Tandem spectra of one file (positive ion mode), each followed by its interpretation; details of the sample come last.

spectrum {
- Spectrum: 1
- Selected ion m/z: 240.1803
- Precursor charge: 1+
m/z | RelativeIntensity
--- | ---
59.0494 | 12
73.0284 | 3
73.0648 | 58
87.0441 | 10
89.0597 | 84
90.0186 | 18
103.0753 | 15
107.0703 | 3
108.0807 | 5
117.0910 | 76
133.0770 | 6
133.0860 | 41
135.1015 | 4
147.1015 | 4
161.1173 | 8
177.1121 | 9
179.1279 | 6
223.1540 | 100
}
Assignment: [M+NH4]+ of C10H22O5, probably 3,6,9,12-Tetraoxatetradecan-1-ol, CCOCCOCCOCCOCCO. Class: Organooxygen compounds. tR 7.5 min.
Candidates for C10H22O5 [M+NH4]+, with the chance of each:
  3,6,9,12-Tetraoxatetradecan-1-ol, CCOCCOCCOCCOCCO: 0.74
  none of these: 0.26
Fragment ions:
  59.0494 = C3H7O+
  73.0648 = C4H9O+ from *CCOCC
  87.0441 = C4H7O2+
  89.0597 = C4H9O2+
  103.0753 = C5H11O2+ from *COCCOCC
  117.0910 = C6H13O2+ from *CCOCCOCC
  147.1015 = C7H15O3+ from *COCCOCCOCC
  161.1173 = C8H17O3+ from *CCOCCOCCOCC
  177.1121 = C8H17O4+ loss of C2H9NO
  179.1279 = C8H19O4+ loss of C2H7NO
  223.1540 = C10H23O5+ loss of NH3

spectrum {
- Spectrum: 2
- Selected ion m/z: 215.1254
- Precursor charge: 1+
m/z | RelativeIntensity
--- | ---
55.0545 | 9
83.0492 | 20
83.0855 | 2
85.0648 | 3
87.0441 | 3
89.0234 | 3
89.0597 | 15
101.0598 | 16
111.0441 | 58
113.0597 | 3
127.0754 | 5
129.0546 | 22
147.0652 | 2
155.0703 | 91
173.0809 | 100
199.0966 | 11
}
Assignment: Composition C9H20NaO4+; not identified further. This ion alone may not settle the call. Some main peaks are unassigned, so the spectrum may be mixed. tR 7.5 min.

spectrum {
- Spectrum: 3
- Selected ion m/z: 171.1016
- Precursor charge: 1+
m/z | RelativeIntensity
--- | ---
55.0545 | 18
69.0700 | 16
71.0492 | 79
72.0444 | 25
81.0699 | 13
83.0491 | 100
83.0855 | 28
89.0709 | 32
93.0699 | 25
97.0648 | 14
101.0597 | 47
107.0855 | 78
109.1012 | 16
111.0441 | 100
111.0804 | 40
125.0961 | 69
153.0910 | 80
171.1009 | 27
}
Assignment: Ion C9H15O3+, likely [M+H]+ of C9H14O3; structure open. tR 7.6 min.
Candidates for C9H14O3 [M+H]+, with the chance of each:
  4-hydroxybut-2-enyl 2-methylbut-2-enoate, CC=C(C)C(=O)OCC=CCO: 0.11
  none of these: 0.89
Fragment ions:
  55.0545 = C4H7+
  69.0700 = C5H9+
  71.0492 = C4H7O+
  81.0699 = C6H9+ loss of C3H6O3
  83.0491 = C5H7O+ loss of C4H8O2
  83.0855 = C6H11+ loss of C3H4O3
  93.0699 = C7H9+ loss of C2H6O3
  97.0648 = C6H9O+ loss of C3H6O2
  101.0597 = C5H9O2+ loss of C4H6O
  107.0855 = C8H11+ loss of CH2O2 + H2O
  109.1012 = C8H13+ loss of CH2O3
  111.0441 = C6H7O2+ loss of C3H8O
  111.0804 = C7H11O+ loss of C2H4O2
  125.0961 = C8H13O+ loss of CH2O2
  153.0910 = C9H13O2+ loss of H2O
  171.1009 = precursor

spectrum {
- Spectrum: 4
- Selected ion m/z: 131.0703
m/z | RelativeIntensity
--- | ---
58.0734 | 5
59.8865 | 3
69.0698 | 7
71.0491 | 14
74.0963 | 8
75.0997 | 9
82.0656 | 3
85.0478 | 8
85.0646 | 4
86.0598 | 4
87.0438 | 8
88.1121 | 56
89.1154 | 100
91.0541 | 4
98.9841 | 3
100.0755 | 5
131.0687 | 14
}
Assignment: Composition C6H11O3+; not identified further. May be an in-source fragment. tR 7.3 min.

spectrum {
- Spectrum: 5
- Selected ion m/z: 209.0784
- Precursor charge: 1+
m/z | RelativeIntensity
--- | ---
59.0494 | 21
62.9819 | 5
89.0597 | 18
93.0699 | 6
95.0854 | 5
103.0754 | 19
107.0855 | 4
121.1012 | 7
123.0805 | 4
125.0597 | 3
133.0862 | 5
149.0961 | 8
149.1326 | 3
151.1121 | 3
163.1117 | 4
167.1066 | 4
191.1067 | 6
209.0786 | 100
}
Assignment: Ion C9H14NaO4+, likely [M+Na]+ of C9H14O4; structure open. tR 7.5 min.
Fragment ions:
  59.0494 = C3H7O+
  89.0597 = C4H9O2+
  93.0699 = C7H9+
  95.0854 = C7H11+
  103.0754 = C5H11O2+
  107.0855 = C8H11+
  123.0805 = C8H11O+ loss of CH3NaO3
  125.0597 = C7H9O2+ loss of C2H5NaO2
  133.0862 = C6H13O3+ loss of C3HNaO
  209.0786 = precursor

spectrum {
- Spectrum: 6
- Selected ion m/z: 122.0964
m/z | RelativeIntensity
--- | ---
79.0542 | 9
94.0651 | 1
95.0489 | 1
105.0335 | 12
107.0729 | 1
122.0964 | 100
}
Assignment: Ion C8H12N+, likely [M+H]+ of C8H11N; structure open. tR 7.4 min.

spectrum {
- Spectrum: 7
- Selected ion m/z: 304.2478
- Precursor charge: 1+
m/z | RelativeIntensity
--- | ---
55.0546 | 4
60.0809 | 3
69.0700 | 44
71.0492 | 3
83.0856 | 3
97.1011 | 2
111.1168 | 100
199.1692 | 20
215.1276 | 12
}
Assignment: [M+NH4]+ of C16H30O4; probably 2,2,4-Trimethyl-1,3-pentadienol diisobutyrate, CC(C)C(=O)OCC(C)(C)C(OC(=O)C(C)C)C(C)C or a near isomer. Class: Carboxylic acids and derivatives. tR 7.4 min.
Candidates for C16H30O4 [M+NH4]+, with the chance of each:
  2,2,4-Trimethyl-1,3-pentadienol diisobutyrate, CC(C)C(=O)OCC(C)(C)C(OC(=O)C(C)C)C(C)C: 0.44
  none of these: 0.56
Fragment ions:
  55.0546 = C4H7+
  69.0700 = C5H9+
  111.1168 = C8H15+
  199.1692 = C12H23O2+

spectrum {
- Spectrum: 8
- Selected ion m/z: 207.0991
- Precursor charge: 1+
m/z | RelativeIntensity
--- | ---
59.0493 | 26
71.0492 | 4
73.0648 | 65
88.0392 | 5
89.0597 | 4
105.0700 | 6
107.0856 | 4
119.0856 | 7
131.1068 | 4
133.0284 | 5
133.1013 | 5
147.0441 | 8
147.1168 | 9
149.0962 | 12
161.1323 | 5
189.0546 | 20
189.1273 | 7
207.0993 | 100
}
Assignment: Ion C10H16NaO3+, likely [M+Na]+ of C10H16O3; structure open. This ion alone may not settle the call. tR 7.6 min.
Fragment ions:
  59.0493 = C3H7O+
  71.0492 = C4H7O+
  73.0648 = C4H9O+
  89.0597 = C4H9O2+
  105.0700 = C8H9+
  107.0856 = C8H11+
  119.0856 = C9H11+ loss of CH5NaO3
  131.1068 = C7H15O2+ loss of C3HNaO
  133.1013 = C10H13+ loss of H3NaO3
  149.0962 = C10H13O+ loss of H3NaO2
  207.0993 = precursor

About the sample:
Acquired on: Q Exactive HF
Run type: pooled QC
Method: reverse phase, positive mode, data dependent acquisition, Q Exactive HF
Study: Komagataella phaffii metabolites RP MeOH
Tags: yeast, RP, metabolites
